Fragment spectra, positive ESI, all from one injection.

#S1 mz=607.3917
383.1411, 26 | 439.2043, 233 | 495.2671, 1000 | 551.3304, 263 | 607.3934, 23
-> Ion C38H56O4P+, likely [M+H]+ of C38H55O4P; structure open. RT = 21.2 min.
Chance of each structure for C38H55O4P [M+H]+: CC(C)(C)c1ccc(OP(=O)(Oc2ccc(C(C)(C)C)cc2C(C)(C)C)Oc2ccc(C(C)(C)C)cc2C(C)(C)C)cc1 (in silico): 0.16; (2-tert-butylphenyl) bis(2,4-ditert-butylphenyl) phosphate, CC(C)(C)c1ccc(OP(=O)(Oc2ccccc2C(C)(C)C)Oc2ccc(C(C)(C)C)cc2C(C)(C)C)c(C(C)(C)C)c1: 0.04; none of these: 0.80
Assigned peaks: 439.2043: C26H32O4P+ loss of C12H24; 495.2671: C30H40O4P+ loss of C8H16; 551.3304: C34H48O4P+ loss of C4H8; 607.3934: C38H56O4P+ (precursor)

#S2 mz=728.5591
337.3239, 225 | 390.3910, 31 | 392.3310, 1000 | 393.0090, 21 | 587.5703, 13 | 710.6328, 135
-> Tentative composition C41H79NO7P+. RT = 22.1 min

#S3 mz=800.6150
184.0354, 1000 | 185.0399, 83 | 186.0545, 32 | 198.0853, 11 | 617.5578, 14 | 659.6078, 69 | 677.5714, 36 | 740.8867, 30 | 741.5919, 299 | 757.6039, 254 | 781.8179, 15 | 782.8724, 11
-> Tentative composition C45H87NO8P+. A better scan would help confirm this. RT = 21.8 min

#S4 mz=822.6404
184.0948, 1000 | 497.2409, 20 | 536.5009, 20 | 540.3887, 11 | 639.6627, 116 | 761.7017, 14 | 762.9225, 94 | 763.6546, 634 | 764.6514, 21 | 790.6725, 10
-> Tentative composition C48H89NO7P+. A better scan would help confirm this. RT = 21.7 min

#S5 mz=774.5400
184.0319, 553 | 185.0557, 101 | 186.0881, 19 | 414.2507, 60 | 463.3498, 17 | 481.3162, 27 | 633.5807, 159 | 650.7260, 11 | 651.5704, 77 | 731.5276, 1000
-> Tentative composition C45H77NO7P+. RT = 21.9 min.
Assigned peaks: 651.5704: C44H75O3+ loss of CH2NO4P; 731.5276: C43H74NO6P+•

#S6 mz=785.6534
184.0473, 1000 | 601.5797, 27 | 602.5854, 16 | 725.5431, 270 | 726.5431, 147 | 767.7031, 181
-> Tentative composition C45H90N2O6P+. RT = 21.9 min

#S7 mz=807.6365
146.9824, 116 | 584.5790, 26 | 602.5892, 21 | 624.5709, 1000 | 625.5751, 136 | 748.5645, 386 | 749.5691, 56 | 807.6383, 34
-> Tentatively the lipid SM 40:2;O2 (C45H89N2O6P, [M+Na]+). RT = 22.2 min.
Assigned peaks: 146.9824: C2H5NaO4P+; 748.5645: C42H80NNaO6P+ loss of C3H9N; 807.6383: C45H89N2NaO6P+ (precursor)

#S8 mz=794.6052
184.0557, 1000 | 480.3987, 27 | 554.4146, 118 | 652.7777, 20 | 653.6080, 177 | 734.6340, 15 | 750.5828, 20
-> Tentative composition C46H85NO7P+. A better scan would help confirm this. Some main peaks are unassigned, so the spectrum may be mixed. RT = 21.0 min

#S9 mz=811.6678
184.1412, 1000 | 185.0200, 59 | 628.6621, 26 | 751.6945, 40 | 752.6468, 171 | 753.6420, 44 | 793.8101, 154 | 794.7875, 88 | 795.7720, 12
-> Tentative composition C47H92N2O6P+. A better scan would help confirm this. Some main peaks are unassigned, so the spectrum may be mixed. RT = 22.1 min

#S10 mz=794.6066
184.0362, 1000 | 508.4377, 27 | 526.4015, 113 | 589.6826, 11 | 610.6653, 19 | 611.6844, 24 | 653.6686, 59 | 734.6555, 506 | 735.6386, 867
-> Tentative composition C46H85NO7P+. A better scan would help confirm this. RT = 21.6 min

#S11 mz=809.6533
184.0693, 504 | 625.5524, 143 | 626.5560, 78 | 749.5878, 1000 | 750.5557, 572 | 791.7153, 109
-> Tentatively the lipid SM 42:4;O2 (C47H89N2O6P, [M+H]+). RT = 21.1 min

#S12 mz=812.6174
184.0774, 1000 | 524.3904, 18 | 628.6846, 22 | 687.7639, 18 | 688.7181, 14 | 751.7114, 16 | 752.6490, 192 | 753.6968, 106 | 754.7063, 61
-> Tentative composition C46H87NO8P+. A better scan would help confirm this. RT = 21.9 min

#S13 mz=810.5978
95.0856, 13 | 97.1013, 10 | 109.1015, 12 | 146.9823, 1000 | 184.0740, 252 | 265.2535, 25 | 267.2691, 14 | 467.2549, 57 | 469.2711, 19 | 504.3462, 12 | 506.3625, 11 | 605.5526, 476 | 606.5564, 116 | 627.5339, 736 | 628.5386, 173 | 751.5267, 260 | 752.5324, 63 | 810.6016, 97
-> The ion is C44H86NNaO8P+. A better scan would help confirm this. RT = 22.0 min.
Assigned peaks: 146.9823: C2H5NaO4P+; 467.2549: C23H41NaO6P+; 605.5526: C39H73O4+; 751.5267: C41H77NaO8P+ loss of C3H9N; 810.6016: C44H86NNaO8P+ (precursor)

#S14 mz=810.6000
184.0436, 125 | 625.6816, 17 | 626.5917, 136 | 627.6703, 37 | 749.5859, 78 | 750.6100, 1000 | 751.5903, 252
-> Tentative composition C46H85NO8P+. RT = 20.9 min

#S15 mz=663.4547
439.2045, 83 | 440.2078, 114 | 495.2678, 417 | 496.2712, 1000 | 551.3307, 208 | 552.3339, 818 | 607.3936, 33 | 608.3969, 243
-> Likely Tris(2,4-di-tert-butylphenyl)phosphate, CC(C)(C)c1ccc(OP(=O)(Oc2ccc(C(C)(C)C)cc2C(C)(C)C)Oc2ccc(C(C)(C)C)cc2C(C)(C)C)c(C(C)(C)C)c1 (C42H63O4P, [M+H]+). RT = 21.1 min

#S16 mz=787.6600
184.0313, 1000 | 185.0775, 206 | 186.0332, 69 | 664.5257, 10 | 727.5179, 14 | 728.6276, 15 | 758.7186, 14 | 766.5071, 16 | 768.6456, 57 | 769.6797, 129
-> Tentatively the lipid SM 40:2;O2 (C45H89N2O6P, [M+H]+). The selected precursor is its M+2 isotope peak. RT = 22.0 min

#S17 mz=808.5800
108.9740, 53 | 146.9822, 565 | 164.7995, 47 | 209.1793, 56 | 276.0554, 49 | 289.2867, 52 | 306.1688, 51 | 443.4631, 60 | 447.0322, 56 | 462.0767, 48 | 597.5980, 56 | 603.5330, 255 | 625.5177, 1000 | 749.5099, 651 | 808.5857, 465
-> Tentative composition C44H84NNaO8P+. RT = 20.8 min.
Assigned peaks: 146.9822: C2H5NaO4P+; 306.1688: C15H25NNaO4+; 443.4631: C32H59+; 603.5330: C37H72NaO4+; 749.5099: C41H75NaO8P+ loss of C3H9N; 808.5857: C44H84NNaO8P+ (precursor)

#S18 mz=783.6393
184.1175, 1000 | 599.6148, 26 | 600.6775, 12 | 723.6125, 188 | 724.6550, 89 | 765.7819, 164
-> Tentative composition C45H88N2O6P+. Some main peaks are unassigned, so the spectrum may be mixed. RT = 20.7 min

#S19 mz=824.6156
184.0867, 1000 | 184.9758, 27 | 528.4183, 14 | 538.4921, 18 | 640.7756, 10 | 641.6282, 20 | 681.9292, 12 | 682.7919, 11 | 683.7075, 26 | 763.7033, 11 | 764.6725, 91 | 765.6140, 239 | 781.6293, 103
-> Tentative composition C47H87NO8P+. A better scan would help confirm this. RT = 21.5 min

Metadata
Acquired on: LTQ Velos ETD
Method: LC-MS/MS lipidomics, positive mode
Run type: pooled QC
Dataset: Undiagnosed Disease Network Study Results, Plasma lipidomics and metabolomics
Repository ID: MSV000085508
